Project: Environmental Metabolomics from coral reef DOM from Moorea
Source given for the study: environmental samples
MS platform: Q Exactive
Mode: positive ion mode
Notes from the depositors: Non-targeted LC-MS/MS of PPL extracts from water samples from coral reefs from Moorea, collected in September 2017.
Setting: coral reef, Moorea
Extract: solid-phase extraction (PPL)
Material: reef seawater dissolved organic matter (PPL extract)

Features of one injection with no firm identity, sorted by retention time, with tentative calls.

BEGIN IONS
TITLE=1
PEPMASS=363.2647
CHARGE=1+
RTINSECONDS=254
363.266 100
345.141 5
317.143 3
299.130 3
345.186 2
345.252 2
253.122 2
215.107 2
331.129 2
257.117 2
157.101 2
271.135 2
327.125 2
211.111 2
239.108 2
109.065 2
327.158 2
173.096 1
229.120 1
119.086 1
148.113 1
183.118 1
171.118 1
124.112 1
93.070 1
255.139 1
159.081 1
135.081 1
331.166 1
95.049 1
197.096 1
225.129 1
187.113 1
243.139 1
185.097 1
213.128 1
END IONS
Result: Small ions: 157.101 C12H13+, 148.113 C10H14N+, 135.081 C9H11O+, 124.112 C8H14N+, 119.086 C9H11+, 109.065 C7H9O+, 95.049 C6H7O+, 93.070 C7H9+. No formula scored well. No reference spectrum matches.

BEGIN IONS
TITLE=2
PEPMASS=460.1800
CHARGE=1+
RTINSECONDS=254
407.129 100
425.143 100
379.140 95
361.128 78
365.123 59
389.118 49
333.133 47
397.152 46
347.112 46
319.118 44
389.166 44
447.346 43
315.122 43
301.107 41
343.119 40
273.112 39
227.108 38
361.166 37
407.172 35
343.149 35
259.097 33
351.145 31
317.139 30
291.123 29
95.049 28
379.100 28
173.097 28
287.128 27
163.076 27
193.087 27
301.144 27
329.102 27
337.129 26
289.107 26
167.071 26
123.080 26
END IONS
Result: Likely formula C20H26O11 ([M+NH4]+, ion C20H30NO11+).
Assigned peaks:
- m/z 425.143 C20H25O10+ (H2O + NH3 lost)
- m/z 379.140 C19H23O8+ (CH7NO3 lost)
- m/z 365.123 C18H21O8+ (C2H9NO3 lost)
- m/z 361.128 C19H21O7+ (CH9NO4 lost)
- m/z 351.145 C18H23O7+
- m/z 347.112 C18H19O7+
- m/z 343.119 C19H19O6+
- m/z 337.129 C17H21O7+
- m/z 333.133 C18H21O6+
- m/z 329.102 C18H17O6+
- m/z 319.118 C17H19O6+
- m/z 317.139 C18H21O5+
- m/z 315.122 C18H19O5+
- m/z 301.144 C18H21O4+
- m/z 301.107 C17H17O5+
- m/z 291.123 C16H19O5+
- m/z 287.128 C17H19O4+
- m/z 227.108 C15H15O2+
- m/z 193.087 C11H13O3+
- m/z 173.097 C12H13O+
- m/z 167.071 C9H11O3+
- m/z 163.076 C10H11O2+
- m/z 123.080 C8H11O+
- m/z 95.049 C6H7O+

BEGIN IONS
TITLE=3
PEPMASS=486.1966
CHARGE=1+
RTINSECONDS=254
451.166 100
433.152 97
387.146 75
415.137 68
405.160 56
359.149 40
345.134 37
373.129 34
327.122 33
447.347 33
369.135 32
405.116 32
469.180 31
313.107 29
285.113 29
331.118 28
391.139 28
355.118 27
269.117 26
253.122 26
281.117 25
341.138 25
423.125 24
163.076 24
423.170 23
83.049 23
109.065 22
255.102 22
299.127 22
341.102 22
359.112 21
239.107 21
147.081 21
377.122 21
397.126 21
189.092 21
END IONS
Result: Likely formula C22H28O11 ([M+NH4]+, ion C22H32NO11+).

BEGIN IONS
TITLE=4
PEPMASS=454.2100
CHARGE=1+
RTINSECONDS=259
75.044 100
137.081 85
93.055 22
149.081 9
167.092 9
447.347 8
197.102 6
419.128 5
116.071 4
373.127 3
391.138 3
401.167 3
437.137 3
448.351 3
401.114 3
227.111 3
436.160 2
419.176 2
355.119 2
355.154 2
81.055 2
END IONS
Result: Small ions: 167.092 C6H15O5+, 149.081 C6H13O4+, 137.081 C5H13O4+, 93.055 C3H9O3+, 75.044 C3H7O2+. No formula scored well. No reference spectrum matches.

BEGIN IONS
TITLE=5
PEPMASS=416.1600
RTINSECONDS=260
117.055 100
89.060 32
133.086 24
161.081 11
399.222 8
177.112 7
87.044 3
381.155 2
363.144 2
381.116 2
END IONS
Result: Small ions: 161.081 C7H13O4+, 133.086 C6H13O3+, 117.055 C5H9O3+, 89.060 C4H9O2+. No formula scored well. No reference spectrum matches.

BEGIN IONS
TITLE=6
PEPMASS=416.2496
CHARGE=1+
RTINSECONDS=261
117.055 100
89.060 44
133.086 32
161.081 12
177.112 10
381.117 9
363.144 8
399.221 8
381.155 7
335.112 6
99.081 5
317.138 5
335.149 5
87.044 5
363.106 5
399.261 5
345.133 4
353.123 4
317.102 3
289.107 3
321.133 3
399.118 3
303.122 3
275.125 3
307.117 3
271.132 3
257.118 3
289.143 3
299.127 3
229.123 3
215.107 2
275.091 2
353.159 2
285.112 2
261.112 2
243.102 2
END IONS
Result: Tentatively COC(=O)COCCOCCOCCOCCOCCOCCOCCO or a related isomer (C17H34O10, [M+NH4]+).
Assigned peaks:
- m/z 177.112 C8H17O4+
- m/z 161.081 C7H13O4+
- m/z 133.086 C6H13O3+
- m/z 117.055 C5H9O3+
- m/z 99.081 C6H11O+
- m/z 89.060 C4H9O2+
- m/z 87.044 C4H7O2+
Possible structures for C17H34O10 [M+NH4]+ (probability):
- COC(=O)COCCOCCOCCOCCOCCOCCOCCO, p=38%
- other, p=62%

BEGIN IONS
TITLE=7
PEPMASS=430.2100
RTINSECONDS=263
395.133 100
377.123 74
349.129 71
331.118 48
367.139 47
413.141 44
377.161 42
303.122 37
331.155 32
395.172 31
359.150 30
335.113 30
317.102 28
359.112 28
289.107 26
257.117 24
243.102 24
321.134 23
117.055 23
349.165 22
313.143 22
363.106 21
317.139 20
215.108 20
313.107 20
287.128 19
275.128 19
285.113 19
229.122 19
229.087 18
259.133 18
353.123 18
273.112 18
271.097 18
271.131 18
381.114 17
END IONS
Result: Reads as metal adduct ion.

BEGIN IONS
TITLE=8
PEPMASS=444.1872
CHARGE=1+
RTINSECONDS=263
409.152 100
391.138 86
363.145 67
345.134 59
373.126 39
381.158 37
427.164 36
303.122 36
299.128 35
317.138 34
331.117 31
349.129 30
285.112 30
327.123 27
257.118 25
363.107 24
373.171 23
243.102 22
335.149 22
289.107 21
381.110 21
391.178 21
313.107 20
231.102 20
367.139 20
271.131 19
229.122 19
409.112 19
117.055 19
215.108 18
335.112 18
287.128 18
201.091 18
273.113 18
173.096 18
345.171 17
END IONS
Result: Likely formula C20H26O10 ([M+NH4]+, ion C20H30NO10+).
Assigned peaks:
- m/z 391.138 C20H23O8+ (2 H2O + NH3 lost)
- m/z 367.139 C18H23O8+ (C2H7NO2 lost)
- m/z 363.145 C19H23O7+ (CH7NO3 lost)
- m/z 363.107 C18H19O8+ (C2H11NO2 lost)
- m/z 349.129 C18H21O7+ (C2H9NO3 lost)
- m/z 345.134 C19H21O6+ (CH9NO4 lost)
- m/z 335.149 C18H23O6+
- m/z 335.112 C17H19O7+
- m/z 331.117 C18H19O6+
- m/z 327.123 C19H19O5+
- m/z 317.138 C18H21O5+
- m/z 313.107 C18H17O5+
- m/z 303.122 C17H19O5+
- m/z 299.128 C18H19O4+
- m/z 287.128 C17H19O4+
- m/z 285.112 C17H17O4+
- m/z 243.102 C15H15O3+
- m/z 231.102 C14H15O3+
- m/z 229.122 C15H17O2+
- m/z 215.108 C14H15O2+
- m/z 201.091 C13H13O2+
- m/z 173.096 C12H13O+
- m/z 117.055 C5H9O3+

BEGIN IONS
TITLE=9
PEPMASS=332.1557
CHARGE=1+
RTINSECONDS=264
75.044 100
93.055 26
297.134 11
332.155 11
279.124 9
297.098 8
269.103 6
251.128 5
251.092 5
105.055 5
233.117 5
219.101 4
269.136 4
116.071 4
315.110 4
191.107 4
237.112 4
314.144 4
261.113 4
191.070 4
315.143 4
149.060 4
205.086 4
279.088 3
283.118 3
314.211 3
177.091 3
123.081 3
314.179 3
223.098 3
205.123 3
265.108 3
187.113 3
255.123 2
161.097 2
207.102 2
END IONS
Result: Likely formula C11H22O10 ([M+NH4]+, ion C11H26NO10+).
Assigned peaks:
- m/z 332.155 precursor
- m/z 105.055 C4H9O3+
- m/z 93.055 C3H9O3+
- m/z 75.044 C3H7O2+

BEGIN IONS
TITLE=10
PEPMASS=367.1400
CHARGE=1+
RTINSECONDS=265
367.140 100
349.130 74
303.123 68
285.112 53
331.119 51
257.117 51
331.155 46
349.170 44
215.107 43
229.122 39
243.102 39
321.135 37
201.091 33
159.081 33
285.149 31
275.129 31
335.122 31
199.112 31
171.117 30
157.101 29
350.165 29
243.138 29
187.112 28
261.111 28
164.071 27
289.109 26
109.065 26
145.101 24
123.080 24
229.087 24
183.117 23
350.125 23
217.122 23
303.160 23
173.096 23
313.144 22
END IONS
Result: Likely formula C18H22O8 ([M+H]+, ion C18H23O8+).
Assigned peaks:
- m/z 367.140 precursor
- m/z 331.119 C18H19O6+ (2 H2O lost)
- m/z 303.123 C17H19O5+ (CH2O2 + H2O lost)
- m/z 285.112 C17H17O4+ (CH6O4 lost)
- m/z 275.129 C16H19O4+ (C2H4O4 lost)
- m/z 257.117 C16H17O3+
- m/z 243.138 C16H19O2+
- m/z 243.102 C15H15O3+
- m/z 229.122 C15H17O2+
- m/z 229.087 C14H13O3+
- m/z 217.122 C14H17O2+
- m/z 215.107 C14H15O2+
- m/z 201.091 C13H13O2+
- m/z 199.112 C14H15O+
- m/z 187.112 C13H15O+
- m/z 183.117 C14H15+
- m/z 173.096 C12H13O+
- m/z 171.117 C13H15+
- m/z 159.081 C11H11O+
- m/z 157.101 C12H13+
- m/z 145.101 C11H13+
- m/z 123.080 C8H11O+
- m/z 109.065 C7H9O+

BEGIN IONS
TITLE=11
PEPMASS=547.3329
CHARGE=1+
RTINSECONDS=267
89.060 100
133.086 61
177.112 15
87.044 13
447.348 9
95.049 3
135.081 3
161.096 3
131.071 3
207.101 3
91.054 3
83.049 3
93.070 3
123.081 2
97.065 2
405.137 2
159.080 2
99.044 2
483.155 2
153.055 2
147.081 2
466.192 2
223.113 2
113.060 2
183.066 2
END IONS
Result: Likely dodecaethylene glycol, OCCOCCOCCOCCOCCOCCOCCOCCOCCOCCOCCOCCO (C24H50O13, [M+H]+). Likely class: Organooxygen compounds.
Assigned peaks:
- m/z 177.112 C8H17O4+
- m/z 133.086 C6H13O3+
- m/z 89.060 C4H9O2+
- m/z 87.044 C4H7O2+
Possible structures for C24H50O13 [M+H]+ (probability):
- dodecaethylene glycol, OCCOCCOCCOCCOCCOCCOCCOCCOCCOCCOCCOCCO, p=81%
- other, p=19%

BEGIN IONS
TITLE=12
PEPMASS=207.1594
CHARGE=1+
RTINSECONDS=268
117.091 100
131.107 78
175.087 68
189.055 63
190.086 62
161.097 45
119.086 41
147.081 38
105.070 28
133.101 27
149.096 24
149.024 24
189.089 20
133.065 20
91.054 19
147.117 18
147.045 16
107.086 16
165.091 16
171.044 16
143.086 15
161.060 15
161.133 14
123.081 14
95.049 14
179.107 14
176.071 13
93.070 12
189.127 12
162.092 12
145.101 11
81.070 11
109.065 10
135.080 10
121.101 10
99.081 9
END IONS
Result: Likely formula C10H22O4 ([M+H]+, ion C10H23O4+).

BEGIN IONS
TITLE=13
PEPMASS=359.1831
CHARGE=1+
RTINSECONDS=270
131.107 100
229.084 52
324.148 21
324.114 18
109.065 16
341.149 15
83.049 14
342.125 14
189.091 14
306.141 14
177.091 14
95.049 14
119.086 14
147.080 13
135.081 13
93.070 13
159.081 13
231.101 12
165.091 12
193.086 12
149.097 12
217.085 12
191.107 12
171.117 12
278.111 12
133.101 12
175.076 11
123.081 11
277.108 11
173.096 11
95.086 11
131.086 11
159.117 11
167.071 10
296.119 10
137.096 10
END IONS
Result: Best ion formula, uncertain: C19H28NaO5+.
Assigned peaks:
- m/z 231.101 C14H15O3+
- m/z 229.084 C12H14NaO3+
- m/z 217.085 C13H13O3+
- m/z 193.086 C11H13O3+
- m/z 191.107 C12H15O2+
- m/z 189.091 C12H13O2+
- m/z 177.091 C11H13O2+
- m/z 175.076 C11H11O2+
- m/z 173.096 C12H13O+
- m/z 171.117 C13H15+
- m/z 167.071 C9H11O3+
- m/z 165.091 C10H13O2+
- m/z 159.117 C12H15+
- m/z 159.081 C11H11O+
- m/z 149.097 C10H13O+
- m/z 147.080 C10H11O+
- m/z 137.096 C9H13O+
- m/z 135.081 C9H11O+
- m/z 133.101 C10H13+
- m/z 131.107 C7H15O2+
- m/z 131.086 C10H11+
- m/z 123.081 C8H11O+
- m/z 119.086 C9H11+
- m/z 109.065 C7H9O+
- m/z 95.086 C7H11+
- m/z 95.049 C6H7O+
- m/z 93.070 C7H9+
- m/z 83.049 C5H7O+

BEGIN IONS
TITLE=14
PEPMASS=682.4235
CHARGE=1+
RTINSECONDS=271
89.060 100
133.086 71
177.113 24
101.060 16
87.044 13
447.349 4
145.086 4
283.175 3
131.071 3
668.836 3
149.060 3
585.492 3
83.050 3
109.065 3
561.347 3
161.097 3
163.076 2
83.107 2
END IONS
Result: Likely formula C29H60O16 ([M+NH4]+, ion C29H64NO16+).
Assigned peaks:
- m/z 177.113 C8H17O4+
- m/z 133.086 C6H13O3+
- m/z 101.060 C5H9O2+
- m/z 89.060 C4H9O2+
- m/z 87.044 C4H7O2+
Possible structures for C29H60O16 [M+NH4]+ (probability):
- OCCOCCOCCOCCOCCOCCOCCOCC(O)COCCOCCOCCOCCOCCOCCO (in silico), p=9%
- COC(O)COCCOCCOCCOCCOCCOCCOCCOCCOCCOCCOCCOCCOCCO, p=5%
- OCCOCCOCCOCCOCCOCCOCC(O)CC(O)COCCOCCOCCOCCOCCOCCO (in silico), p=3%
- other, p=83%

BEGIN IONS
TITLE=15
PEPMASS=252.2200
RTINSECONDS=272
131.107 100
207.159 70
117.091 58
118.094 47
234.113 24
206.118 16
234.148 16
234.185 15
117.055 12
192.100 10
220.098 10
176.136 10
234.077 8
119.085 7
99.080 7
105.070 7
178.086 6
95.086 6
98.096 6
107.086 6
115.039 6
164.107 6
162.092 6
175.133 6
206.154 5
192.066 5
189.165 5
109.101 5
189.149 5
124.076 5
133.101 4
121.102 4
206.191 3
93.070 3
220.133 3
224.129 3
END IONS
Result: No formula scored well. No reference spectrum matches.
